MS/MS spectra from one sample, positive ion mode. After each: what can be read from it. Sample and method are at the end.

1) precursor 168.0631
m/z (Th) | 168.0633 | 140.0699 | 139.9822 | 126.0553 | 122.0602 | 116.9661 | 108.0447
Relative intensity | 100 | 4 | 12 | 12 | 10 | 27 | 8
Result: Ion formula C6H11NNaO3+; adduct and structure open. Another ion of the same compound would help confirm this.

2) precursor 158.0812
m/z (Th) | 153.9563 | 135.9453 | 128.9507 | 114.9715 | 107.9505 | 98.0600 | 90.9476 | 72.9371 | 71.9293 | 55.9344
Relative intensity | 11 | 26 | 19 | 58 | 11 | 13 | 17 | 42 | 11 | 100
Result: Tentative composition C7H12NO3+. The call may need more than this one scan. Much of the strong signal is not assigned to this ion.

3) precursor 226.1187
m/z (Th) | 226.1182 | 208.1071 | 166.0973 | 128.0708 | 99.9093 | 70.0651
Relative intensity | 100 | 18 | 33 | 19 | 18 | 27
label | C10H16N3O3+ (precursor) | C10H14N3O2+ | C8H12N3O+ | C6H10NO2+ | - | C4H8N+
Result: C10H16N3O3+; most likely C10H15N3O3 as [M+H]+. No structure assigned.

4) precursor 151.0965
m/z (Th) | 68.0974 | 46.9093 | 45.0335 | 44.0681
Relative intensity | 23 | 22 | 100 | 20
label | - | - | C2H5O+ | -
Result: C6H15O4+; most likely C6H14O4 as [M+H]+. No structure assigned.
Candidates for C6H14O4 [M+H]+, with the chance of each: Triethylene glycol, OCCOCCOCCO (0.33); 2,4-dimethoxybutane-1,3-diol, COCC(O)C(CO)OC (0.03); not listed (0.64)

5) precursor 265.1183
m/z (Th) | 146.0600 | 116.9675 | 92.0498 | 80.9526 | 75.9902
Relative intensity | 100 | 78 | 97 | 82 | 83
label | C9H8NO+ | - | C6H6N+ | - | -
Result: C13H17N2O4+; most likely C13H16N2O4 as [M+H]+. No structure assigned.

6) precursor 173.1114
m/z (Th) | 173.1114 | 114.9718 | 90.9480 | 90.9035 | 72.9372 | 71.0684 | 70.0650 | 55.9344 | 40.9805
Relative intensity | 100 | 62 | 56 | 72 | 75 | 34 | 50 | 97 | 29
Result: Ion formula C7H14N3O2+; adduct and structure open. The selected precursor is its M+1 isotope peak.

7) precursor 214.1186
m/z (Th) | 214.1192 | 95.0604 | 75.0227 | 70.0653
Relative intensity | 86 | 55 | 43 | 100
label | C9H16N3O3+ (precursor) | C5H7N2+ | - | C4H8N+
Result: C9H16N3O3+; most likely C9H15N3O3 as [M+H]+. No structure assigned.

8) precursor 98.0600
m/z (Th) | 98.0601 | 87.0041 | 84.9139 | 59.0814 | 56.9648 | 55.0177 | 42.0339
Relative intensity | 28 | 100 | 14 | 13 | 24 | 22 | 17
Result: Tentative composition C5H8NO+. Much of the strong signal is not assigned to this ion.

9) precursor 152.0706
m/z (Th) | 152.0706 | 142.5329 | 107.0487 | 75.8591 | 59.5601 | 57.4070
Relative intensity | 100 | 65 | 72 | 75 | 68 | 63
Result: Ion formula C8H10NO2+; adduct and structure open. A better scan would help confirm this. Much of the strong signal is not assigned to this ion.

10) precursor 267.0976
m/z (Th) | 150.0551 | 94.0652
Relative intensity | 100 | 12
label | C8H8NO2+ | C6H8N+
Result: C12H15N2O5+; most likely C12H14N2O5 as [M+H]+. No structure assigned.

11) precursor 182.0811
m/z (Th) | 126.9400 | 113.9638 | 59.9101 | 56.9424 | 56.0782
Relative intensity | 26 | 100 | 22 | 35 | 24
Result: Tentative composition C9H12NO3+. Much of the strong signal is not assigned to this ion.

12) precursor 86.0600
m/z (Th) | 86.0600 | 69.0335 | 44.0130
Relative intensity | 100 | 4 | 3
label | C4H8NO+ (precursor) | C4H5O+ | CH2NO+
Result: C4H8NO+; most likely C4H7NO as [M+H]+. No structure assigned. A better scan would help confirm this.

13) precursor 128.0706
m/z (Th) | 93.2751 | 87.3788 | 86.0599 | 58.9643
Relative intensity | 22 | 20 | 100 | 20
label | - | - | C4H8NO+ | -
Result: Ion formula C6H10NO2+; adduct and structure open. Another ion of the same compound would help confirm this.

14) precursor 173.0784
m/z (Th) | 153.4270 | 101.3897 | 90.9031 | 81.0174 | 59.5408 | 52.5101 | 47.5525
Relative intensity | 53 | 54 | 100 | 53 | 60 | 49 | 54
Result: Ion formula C6H14NaO4+; adduct and structure open. Another ion of the same compound would help confirm this. Much of the strong signal is not assigned to this ion.

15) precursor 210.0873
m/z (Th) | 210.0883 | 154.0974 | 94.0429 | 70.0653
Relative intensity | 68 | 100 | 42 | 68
label | C9H12N3O3+ (precursor) | C7H12N3O+ | - | C4H8N+
Result: C9H12N3O3+; most likely C9H11N3O3 as [M+H]+. No structure assigned.
